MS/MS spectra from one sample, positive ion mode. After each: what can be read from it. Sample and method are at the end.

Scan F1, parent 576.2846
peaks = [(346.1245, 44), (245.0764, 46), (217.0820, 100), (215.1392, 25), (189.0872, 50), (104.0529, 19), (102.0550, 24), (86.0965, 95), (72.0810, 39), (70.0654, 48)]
C24H42N5O11+; most likely C24H41N5O11 as [M+H]+. No structure assigned. A better scan would help confirm this. RT 2.0 min.
Peaks: 70.0654 C4H8N+; 72.0810 C4H10N+; 86.0965 C5H12N+; 102.0550 C4H8NO2+; 189.0872 C7H13N2O4+; 215.1392 C10H19N2O3+; 217.0820 C8H13N2O5+; 245.0764 C9H13N2O6+; 346.1245 C13H20N3O8+

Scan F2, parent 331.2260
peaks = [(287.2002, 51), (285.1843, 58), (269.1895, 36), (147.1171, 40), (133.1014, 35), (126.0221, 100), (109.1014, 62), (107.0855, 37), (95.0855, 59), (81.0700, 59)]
Composition C21H31O3+; not identified further. RT 3.9 min.
Peaks: 81.0700 C6H9+; 95.0855 C7H11+; 107.0855 C8H11+; 109.1014 C8H13+; 133.1014 C10H13+; 147.1171 C11H15+; 269.1895 C19H25O+ (loss of C2H6O2); 285.1843 C19H25O2+ (loss of C2H6O); 287.2002 C19H27O2+ (loss of C2H4O)

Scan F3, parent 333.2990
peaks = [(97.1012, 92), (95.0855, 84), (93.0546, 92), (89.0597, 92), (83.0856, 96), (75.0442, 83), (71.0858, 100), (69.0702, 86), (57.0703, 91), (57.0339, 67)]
C19H41O4+; most likely C19H40O4 as [M+H]+. No structure assigned. A better scan would help confirm this. RT 5.1 min.
Peaks: 57.0339 C3H5O+; 57.0703 C4H9+; 69.0702 C5H9+; 71.0858 C5H11+; 75.0442 C3H7O2+; 83.0856 C6H11+; 93.0546 C3H9O3+; 95.0855 C7H11+; 97.1012 C7H13+

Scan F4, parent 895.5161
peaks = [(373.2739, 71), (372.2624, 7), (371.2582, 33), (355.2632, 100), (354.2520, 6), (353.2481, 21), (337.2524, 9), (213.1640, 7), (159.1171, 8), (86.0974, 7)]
By mass alone: 159.1171 C12H15+, 86.0974 C5H12N+. RT 3.8 min.

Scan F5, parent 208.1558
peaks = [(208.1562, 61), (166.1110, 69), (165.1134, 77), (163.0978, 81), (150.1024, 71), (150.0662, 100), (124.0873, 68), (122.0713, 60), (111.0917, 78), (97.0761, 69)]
Composition C10H18N5+; not identified further. RT 5.8 min.
Peaks: 97.0761 C5H9N2+; 111.0917 C6H11N2+ (loss of C4H7N3); 122.0713 C6H8N3+ (loss of C4H10N2); 124.0873 C6H10N3+ (loss of C4H8N2); 150.1024 C8H12N3+ (loss of C2H6N2); 163.0978 C8H11N4+ (loss of C2H7N); 165.1134 C8H13N4+ (loss of C2H5N); 208.1562 precursor

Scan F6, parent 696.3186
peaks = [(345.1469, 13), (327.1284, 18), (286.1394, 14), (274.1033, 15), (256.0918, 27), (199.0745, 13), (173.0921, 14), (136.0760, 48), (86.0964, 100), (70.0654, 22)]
By mass alone: 173.0921 C7H13N2O3+, 136.0760 C8H10NO+, 86.0964 C5H12N+, 70.0654 C4H8N+. RT 1.8 min.

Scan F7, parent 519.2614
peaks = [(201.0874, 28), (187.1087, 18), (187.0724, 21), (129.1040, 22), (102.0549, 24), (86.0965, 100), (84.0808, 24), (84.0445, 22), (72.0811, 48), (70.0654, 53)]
By mass alone: 102.0549 C4H8NO2+, 86.0965 C5H12N+, 84.0808 C5H10N+, 84.0445 C4H6NO+, 72.0811 C4H10N+, 70.0654 C4H8N+. RT 1.6 min.

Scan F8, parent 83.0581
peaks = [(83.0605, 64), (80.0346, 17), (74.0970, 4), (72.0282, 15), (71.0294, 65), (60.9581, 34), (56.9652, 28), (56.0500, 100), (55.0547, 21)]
Not annotated. RT 3.4 min.

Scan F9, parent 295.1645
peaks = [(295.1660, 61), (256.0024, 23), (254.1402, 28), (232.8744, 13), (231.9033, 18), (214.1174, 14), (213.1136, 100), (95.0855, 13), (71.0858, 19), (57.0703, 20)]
By mass alone: 95.0855 C7H11+, 71.0858 C5H11+, 57.0703 C4H9+. Ranked ion formulas (unconfirmed): C15H23N2O4+ (score 0.31, explains 64%). RT 7.8 min.

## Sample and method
Organism or sample type: Mus musculus
Mass spectrometer: Q-Exactive
Preparation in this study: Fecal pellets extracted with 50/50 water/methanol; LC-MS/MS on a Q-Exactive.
Latitude and longitude as deposited: 32.84 N, 117.26 W
Genotype: LDLR knockout
Treatment: room air control
Setting: On counter
Time: collection 9
Cage: 11
Medium: high-fat diet
Dose: 4 weeks
Material: feces
Extract: 50/50 water/methanol
Study: Mouse Fecal Metabolites
Keywords: Mouse, Fecal, Feces
